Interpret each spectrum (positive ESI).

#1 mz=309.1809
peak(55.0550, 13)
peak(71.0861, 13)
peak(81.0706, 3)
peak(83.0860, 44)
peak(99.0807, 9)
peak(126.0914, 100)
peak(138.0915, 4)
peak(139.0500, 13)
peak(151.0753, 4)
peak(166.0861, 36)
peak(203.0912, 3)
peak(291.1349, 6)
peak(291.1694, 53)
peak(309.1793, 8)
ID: Fragments with one fitting formula: 139.0500 C6H7N2O2+, 126.0914 C7H12NO+, 99.0807 C6H11O+, 83.0860 C6H11+, 71.0861 C5H11+. Elutes at 3.1 min.

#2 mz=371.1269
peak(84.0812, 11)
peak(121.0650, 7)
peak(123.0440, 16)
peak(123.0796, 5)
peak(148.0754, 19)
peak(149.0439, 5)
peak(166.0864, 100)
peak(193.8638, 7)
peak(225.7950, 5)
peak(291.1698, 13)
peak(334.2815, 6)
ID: Neutral losses: SO3 to 291.1698. Fragments with one fitting formula: 123.0440 C7H7O2+, 121.0650 C8H9O+, 84.0812 C5H10N+. Ranked ion formulas (unconfirmed): C19H20ClN4O2+, score 0.46; C16H23N2O6S+, score 0.29. Elutes at 3.0 min.

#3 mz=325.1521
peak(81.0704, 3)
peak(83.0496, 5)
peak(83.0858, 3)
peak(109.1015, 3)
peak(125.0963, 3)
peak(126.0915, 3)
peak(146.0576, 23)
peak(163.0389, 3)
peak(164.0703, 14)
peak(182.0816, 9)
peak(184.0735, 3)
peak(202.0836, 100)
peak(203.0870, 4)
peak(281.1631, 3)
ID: Best ion formula, uncertain: C17H22N2NaO3+. A better scan would help confirm this. Estimated probability 0.73. Elutes at 3.2 min.
Peaks: m/z 83.0496 C5H7O+; m/z 146.0576 C7H9NNaO+; m/z 164.0703 C9H10NO2+; m/z 182.0816 C9H12NO3+; m/z 202.0836 C10H13NNaO2+

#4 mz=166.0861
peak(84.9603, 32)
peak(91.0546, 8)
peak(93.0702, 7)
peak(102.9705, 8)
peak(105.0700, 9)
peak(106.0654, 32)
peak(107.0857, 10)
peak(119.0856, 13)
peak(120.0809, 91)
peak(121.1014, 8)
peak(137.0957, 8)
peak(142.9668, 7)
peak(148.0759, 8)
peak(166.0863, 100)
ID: Likely formula C9H11NO2 ([M+H]+, ion C9H12NO2+). Estimated probability 0.90. Elutes at 3.0 min.
Peaks: m/z 91.0546 C7H7+; m/z 93.0702 C7H9+; m/z 105.0700 C8H9+; m/z 106.0654 C7H8N+; m/z 107.0857 C8H11+; m/z 120.0809 C8H10N+; m/z 148.0759 C9H10NO+; m/z 166.0863 precursor

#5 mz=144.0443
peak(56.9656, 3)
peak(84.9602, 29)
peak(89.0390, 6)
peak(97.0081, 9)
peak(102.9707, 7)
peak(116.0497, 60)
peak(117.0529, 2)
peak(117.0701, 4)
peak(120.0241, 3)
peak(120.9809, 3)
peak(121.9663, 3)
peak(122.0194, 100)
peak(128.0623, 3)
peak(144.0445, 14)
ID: Composition C9H6NO+; not identified further. Some main peaks are unassigned, so the spectrum may be mixed. Elutes at 3.0 min.

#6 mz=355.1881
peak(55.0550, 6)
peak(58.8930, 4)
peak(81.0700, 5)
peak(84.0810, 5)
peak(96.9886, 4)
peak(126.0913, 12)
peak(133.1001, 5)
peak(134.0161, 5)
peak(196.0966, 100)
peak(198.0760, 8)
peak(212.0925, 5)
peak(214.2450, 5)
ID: Best ion formula, uncertain: C20H28NaO4+. Another ion of the same compound would help confirm this. Some main peaks are unassigned, so the spectrum may be mixed. Elutes at 3.2 min.

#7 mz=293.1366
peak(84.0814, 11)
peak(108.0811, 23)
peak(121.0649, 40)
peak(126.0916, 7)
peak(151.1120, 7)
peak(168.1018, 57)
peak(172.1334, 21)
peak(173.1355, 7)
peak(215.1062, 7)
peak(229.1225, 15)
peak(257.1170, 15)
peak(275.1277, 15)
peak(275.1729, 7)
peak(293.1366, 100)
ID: Neutral losses: H2O to 275.1277, 2 H2O to 257.1170. Fragments with one fitting formula: 172.1334 C9H18NO2+, 151.1120 C10H15O+, 126.0916 C7H12NO+, 121.0649 C8H9O+, 108.0811 C7H10N+, 84.0814 C5H10N+. Elutes at 3.2 min.

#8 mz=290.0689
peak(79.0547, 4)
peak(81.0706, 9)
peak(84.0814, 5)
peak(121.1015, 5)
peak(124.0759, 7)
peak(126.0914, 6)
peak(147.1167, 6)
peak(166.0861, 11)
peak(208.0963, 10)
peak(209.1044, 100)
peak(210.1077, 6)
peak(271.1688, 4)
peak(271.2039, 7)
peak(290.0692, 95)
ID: Ranked ion formulas (unconfirmed): C11H16NO6S+, score 0.75. If right, neutral C11H15NO6S, [M+H]+. Under C11H16NO6S+: peaks explained: 208.0963 C11H14NO3+, 166.0861 C9H12NO2+, 147.1167 C11H15+, 126.0914 C7H12NO+, 124.0759 C7H10NO+, 121.1015 C9H13+, 84.0814 C5H10N+, 81.0706 C6H9+, 79.0547 C6H7+. Elutes at 3.1 min.

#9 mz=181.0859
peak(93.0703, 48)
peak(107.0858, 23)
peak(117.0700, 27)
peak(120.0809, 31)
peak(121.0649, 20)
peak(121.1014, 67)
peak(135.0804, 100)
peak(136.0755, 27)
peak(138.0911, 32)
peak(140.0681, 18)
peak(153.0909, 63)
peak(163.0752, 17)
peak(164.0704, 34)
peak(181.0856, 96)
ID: Neutral losses: CO to 153.0909, CH2O2 to 135.0804, CH2O2 + H2O to 117.0700, C2H2O3 to 107.0858. Fragments with one fitting formula: 136.0755 C8H10NO+, 135.0804 C9H11O+, 121.1014 C9H13+, 121.0649 C8H9O+, 120.0809 C8H10N+, 117.0700 C9H9+, 107.0858 C8H11+, 93.0703 C7H9+. Elutes at 3.0 min.

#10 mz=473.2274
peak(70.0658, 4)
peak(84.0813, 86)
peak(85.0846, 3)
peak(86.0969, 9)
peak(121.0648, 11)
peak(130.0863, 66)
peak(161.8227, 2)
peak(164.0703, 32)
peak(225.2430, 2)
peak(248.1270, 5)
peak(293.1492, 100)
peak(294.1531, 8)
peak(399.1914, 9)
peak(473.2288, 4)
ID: Ranked ion formulas (unconfirmed): C25H33N2O7+, score 0.62. Under C25H33N2O7+: fragment formulas: 399.1914 C22H27N2O5+, 293.1492 C15H21N2O4+, 164.0703 C9H10NO2+, 130.0863 C6H12NO2+, 121.0648 C8H9O+, 86.0969 C5H12N+, 84.0813 C5H10N+, 70.0658 C4H8N+. Elutes at 3.1 min.

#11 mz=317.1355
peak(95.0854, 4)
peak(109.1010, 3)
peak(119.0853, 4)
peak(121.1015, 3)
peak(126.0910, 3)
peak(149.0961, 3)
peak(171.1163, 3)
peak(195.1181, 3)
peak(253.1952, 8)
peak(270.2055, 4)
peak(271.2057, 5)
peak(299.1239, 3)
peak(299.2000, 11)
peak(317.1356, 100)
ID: Fragments with one fitting formula: 149.0961 C10H13O+, 121.1015 C9H13+, 119.0853 C9H11+, 109.1010 C8H13+, 95.0854 C7H11+. Elutes at 3.1 min.

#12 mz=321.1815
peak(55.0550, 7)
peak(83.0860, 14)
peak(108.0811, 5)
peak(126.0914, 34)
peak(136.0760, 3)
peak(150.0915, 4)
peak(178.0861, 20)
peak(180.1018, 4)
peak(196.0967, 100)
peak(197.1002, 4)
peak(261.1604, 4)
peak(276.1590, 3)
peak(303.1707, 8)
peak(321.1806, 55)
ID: Best ion formula, uncertain: C17H25N2O4+. Estimated probability 0.81. Elutes at 3.2 min.
Peaks: m/z 55.0550 C4H7+; m/z 83.0860 C6H11+; m/z 108.0811 C7H10N+; m/z 126.0914 C7H12NO+; m/z 178.0861 C10H12NO2+; m/z 180.1018 C10H14NO2+; m/z 196.0967 C10H14NO3+; m/z 303.1707 C17H23N2O3+; m/z 321.1806 precursor

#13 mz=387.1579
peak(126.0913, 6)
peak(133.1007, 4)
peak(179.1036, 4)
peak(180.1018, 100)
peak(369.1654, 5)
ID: Best ion formula, uncertain: C17H27N2O6S+. Estimated probability 0.81. Elutes at 3.3 min.
Peaks: m/z 126.0913 C7H12NO+; m/z 133.1007 C10H13+; m/z 180.1018 C10H14NO2+
Candidates for C17H26N2O6S [M+H]+, with the chance of each: Cc1ccc(S(=O)(=O)NCC2OC(CO)C(O)C2N2CCOCC2)cc1 (0.24); other (0.76)

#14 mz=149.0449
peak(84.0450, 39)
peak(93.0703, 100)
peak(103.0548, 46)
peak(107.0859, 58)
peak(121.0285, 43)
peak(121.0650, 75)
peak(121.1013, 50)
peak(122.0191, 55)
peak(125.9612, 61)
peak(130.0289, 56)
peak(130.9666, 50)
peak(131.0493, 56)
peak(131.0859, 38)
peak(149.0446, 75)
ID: Fragments with one fitting formula: 84.0450 C4H6NO+. Elutes at 2.9 min.

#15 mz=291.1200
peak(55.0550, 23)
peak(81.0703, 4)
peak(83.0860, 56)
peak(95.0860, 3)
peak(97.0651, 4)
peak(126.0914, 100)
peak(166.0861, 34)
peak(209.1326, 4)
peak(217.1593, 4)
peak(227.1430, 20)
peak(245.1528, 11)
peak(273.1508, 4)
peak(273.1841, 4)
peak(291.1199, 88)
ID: Best ion formula, uncertain: C14H20NaO5+. A better scan would help confirm this. Elutes at 3.2 min.

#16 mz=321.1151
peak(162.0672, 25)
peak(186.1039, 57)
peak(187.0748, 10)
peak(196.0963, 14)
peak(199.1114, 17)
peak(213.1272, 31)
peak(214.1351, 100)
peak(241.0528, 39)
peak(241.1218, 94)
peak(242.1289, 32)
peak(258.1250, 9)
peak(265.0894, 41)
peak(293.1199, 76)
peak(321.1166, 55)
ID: Neutral losses: CO to 293.1199. Ranked ion formulas (unconfirmed): C17H21O4S+, score 0.61. Under C17H21O4S+: fragments: 293.1199 C16H21O3S+, 265.0894 C14H17O3S+, 241.1218 C16H17O2+, 241.0528 C11H13O4S+, 213.1272 C15H17O+, 199.1114 C14H15O+, 187.0748 C12H11O2+. Elutes at 3.2 min.

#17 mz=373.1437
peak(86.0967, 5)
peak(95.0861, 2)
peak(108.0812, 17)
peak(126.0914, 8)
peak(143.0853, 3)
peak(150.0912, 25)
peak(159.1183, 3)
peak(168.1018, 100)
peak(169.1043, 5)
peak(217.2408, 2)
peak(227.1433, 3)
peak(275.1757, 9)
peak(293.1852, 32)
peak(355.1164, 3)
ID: Fragments with one fitting formula: 150.0912 C9H12NO+, 126.0914 C7H12NO+, 108.0812 C7H10N+, 86.0967 C5H12N+. Elutes at 3.1 min.

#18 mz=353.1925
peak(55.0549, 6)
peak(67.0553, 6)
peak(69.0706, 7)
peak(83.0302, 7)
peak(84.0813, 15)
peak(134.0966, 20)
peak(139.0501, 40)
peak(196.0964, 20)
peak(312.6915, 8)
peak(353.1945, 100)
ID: Fragments with one fitting formula: 139.0501 C6H7N2O2+, 134.0966 C9H12N+, 84.0813 C5H10N+, 55.0549 C4H7+. Ranked ion formulas (unconfirmed): C15H25N6O4+, score 0.22. Elutes at 3.2 min.

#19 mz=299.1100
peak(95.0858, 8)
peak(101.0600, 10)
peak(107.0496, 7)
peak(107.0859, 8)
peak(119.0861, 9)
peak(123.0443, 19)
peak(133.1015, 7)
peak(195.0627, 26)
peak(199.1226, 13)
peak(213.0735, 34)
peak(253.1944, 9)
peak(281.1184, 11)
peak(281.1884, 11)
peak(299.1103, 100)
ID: [M+Na]+ of C12H20O7; best candidate, uncertain: 3R-[3R-(3R-Hydroxybutyryloxy)-butyryloxy)buteric acid, CC(O)CC(=O)OC(C)CC(=O)OC(C)CC(=O)O. A better scan would help confirm this. Estimated probability 0.52. Elutes at 3.1 min.
Peaks: m/z 95.0858 C7H11+; m/z 101.0600 C5H9O2+; m/z 107.0496 C7H7O+; m/z 107.0859 C8H11+; m/z 119.0861 C9H11+; m/z 123.0443 C7H7O2+; m/z 133.1015 C10H13+; m/z 195.0627 C8H12NaO4+; m/z 213.0735 C8H14NaO5+; m/z 299.1103 precursor
Candidates for C12H20O7 [M+Na]+, with the chance of each: 3R-[3R-(3R-Hydroxybutyryloxy)-butyryloxy)buteric acid, CC(O)CC(=O)OC(C)CC(=O)OC(C)CC(=O)O (0.52); 2-[3-(4-hydroxybutanoyloxy)butanoyloxy]butanoic acid, CCC(OC(=O)CC(C)OC(=O)CCCO)C(=O)O (0.03); other (0.45)

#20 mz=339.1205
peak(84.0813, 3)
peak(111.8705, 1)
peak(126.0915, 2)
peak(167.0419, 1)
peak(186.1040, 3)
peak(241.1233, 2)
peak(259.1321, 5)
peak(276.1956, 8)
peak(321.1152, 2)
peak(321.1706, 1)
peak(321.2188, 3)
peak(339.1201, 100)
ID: Fragments with one fitting formula: 126.0915 C7H12NO+, 84.0813 C5H10N+. Elutes at 3.2 min.

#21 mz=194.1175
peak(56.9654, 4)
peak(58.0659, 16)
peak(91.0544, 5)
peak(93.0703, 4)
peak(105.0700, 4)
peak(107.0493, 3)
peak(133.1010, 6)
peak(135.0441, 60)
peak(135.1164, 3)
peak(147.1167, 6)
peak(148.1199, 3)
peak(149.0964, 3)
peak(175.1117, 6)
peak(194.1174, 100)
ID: Likely formula C11H15NO2 ([M+H]+, ion C11H16NO2+). A better scan would help confirm this. Estimated probability 0.77. Elutes at 3.2 min.
Peaks: m/z 58.0659 C3H8N+; m/z 91.0544 C7H7+; m/z 93.0703 C7H9+; m/z 105.0700 C8H9+; m/z 107.0493 C7H7O+; m/z 133.1010 C10H13+; m/z 135.0441 C8H7O2+; m/z 135.1164 C10H15+; m/z 149.0964 C10H13O+; m/z 194.1174 precursor

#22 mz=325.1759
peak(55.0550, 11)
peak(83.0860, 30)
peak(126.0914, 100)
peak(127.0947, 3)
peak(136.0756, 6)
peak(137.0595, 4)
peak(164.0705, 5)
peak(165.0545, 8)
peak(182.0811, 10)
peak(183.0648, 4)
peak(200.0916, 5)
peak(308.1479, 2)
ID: Best ion formula, uncertain: C16H25N2O5+. Estimated probability 0.58. Elutes at 2.9 min.
Peaks: m/z 55.0550 C4H7+; m/z 83.0860 C6H11+; m/z 126.0914 C7H12NO+; m/z 136.0756 C8H10NO+; m/z 164.0705 C9H10NO2+; m/z 165.0545 C9H9O3+; m/z 182.0811 C9H12NO3+; m/z 200.0916 C9H14NO4+

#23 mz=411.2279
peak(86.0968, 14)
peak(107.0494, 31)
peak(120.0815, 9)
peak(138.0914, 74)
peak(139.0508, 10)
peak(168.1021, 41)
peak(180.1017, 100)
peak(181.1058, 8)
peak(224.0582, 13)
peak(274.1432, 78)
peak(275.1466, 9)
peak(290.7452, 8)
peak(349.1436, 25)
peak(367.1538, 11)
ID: Likely formula C24H30N2O4 ([M+H]+, ion C24H31N2O4+). A better scan would help confirm this. Estimated probability 0.82. Elutes at 3.1 min.
Peaks: m/z 86.0968 C5H12N+; m/z 107.0494 C7H7O+; m/z 120.0815 C8H10N+; m/z 138.0914 C8H12NO+; m/z 139.0508 C6H7N2O2+; m/z 168.1021 C9H14NO2+; m/z 180.1017 C10H14NO2+; m/z 224.0582 C13H8N2O2+•; m/z 274.1432 C16H20NO3+

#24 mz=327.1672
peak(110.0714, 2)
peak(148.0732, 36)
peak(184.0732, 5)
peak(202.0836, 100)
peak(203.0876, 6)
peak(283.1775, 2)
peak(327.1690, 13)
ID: Best ion formula, uncertain: C17H24N2NaO3+. Estimated probability 0.69. Elutes at 3.3 min.
Peaks: m/z 148.0732 C7H11NNaO+; m/z 184.0732 C10H11NNaO+; m/z 202.0836 C10H13NNaO2+; m/z 327.1690 precursor

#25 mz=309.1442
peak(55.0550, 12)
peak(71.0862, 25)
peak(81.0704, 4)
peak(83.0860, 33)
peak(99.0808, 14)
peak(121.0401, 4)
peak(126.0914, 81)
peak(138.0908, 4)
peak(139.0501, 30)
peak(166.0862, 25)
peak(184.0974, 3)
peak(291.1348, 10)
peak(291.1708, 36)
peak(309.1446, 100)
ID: Likely formula C15H20N2O5 ([M+H]+, ion C15H21N2O5+). A better scan would help confirm this. Estimated probability 0.89. Elutes at 3.1 min.
Peaks: m/z 55.0550 C4H7+; m/z 71.0862 C5H11+; m/z 81.0704 C6H9+; m/z 83.0860 C6H11+; m/z 99.0808 C6H11O+; m/z 121.0401 C6H5N2O+; m/z 126.0914 C7H12NO+; m/z 138.0908 C8H12NO+; m/z 139.0501 C6H7N2O2+; m/z 166.0862 C9H12NO2+; m/z 291.1348 C15H19N2O4+; m/z 309.1446 precursor

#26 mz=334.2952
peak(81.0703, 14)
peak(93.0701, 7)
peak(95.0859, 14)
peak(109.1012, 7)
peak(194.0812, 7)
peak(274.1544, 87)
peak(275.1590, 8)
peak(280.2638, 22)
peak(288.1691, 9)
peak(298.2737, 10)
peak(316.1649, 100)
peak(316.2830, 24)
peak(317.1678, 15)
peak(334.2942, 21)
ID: Neutral losses: 2 H2O to 298.2737, 3 H2O to 280.2638. Fragments with one fitting formula: 109.1012 C8H13+, 95.0859 C7H11+, 93.0701 C7H9+, 81.0703 C6H9+. Elutes at 3.0 min.

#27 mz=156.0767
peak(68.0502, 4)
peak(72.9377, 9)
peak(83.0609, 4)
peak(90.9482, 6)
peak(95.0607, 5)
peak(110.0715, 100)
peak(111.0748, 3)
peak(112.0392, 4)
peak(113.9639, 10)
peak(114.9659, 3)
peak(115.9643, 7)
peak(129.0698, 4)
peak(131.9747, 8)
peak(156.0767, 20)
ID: [M+H]+ of C6H9N3O2; best candidate, uncertain: histidine, NC(Cc1c[nH]cn1)C(=O)O. Estimated probability 0.52. Elutes at 3.1 min.
Peaks: m/z 95.0607 C5H7N2+; m/z 110.0715 C5H8N3+; m/z 112.0392 C5H6NO2+; m/z 156.0767 precursor
Candidates for C6H9N3O2 [M+H]+, with the chance of each: histidine, NC(Cc1c[nH]cn1)C(=O)O (0.52); other (0.48)

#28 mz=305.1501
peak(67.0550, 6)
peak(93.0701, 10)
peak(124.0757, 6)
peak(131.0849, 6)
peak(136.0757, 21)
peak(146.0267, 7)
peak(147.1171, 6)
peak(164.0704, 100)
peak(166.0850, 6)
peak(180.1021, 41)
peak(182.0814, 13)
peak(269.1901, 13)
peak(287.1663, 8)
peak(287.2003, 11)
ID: Composition C16H21N2O4+; not identified further. A better scan would help confirm this. Estimated probability 0.93. Elutes at 3.0 min.
Peaks: m/z 67.0550 C5H7+; m/z 93.0701 C7H9+; m/z 124.0757 C7H10NO+; m/z 131.0849 C10H11+; m/z 136.0757 C8H10NO+; m/z 147.1171 C11H15+; m/z 164.0704 C9H10NO2+; m/z 180.1021 C10H14NO2+; m/z 182.0814 C9H12NO3+

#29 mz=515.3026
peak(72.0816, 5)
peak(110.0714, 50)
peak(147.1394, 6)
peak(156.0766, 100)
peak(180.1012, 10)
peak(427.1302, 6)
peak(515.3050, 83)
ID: Fragments with one fitting formula: 156.0766 C6H10N3O2+, 110.0714 C5H8N3+. Elutes at 3.3 min.

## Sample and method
Organism or sample type: Rattus norvegicus
MS platform: Q Exactive
Study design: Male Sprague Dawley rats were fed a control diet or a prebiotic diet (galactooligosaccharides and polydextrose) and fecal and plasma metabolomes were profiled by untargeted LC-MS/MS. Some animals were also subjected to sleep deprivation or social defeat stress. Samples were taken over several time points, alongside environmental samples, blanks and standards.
This injection: latitude and longitude as deposited: 42.06 N, 87.67 W; treatment: control diet; strain: Sprague Dawley; extract: methanol-water methanol-water (1:1); time: time point 2; material: feces; method: C18 reverse phase, positive mode, Q Exactive
Data set: ONR Primary - Stool and Plasma
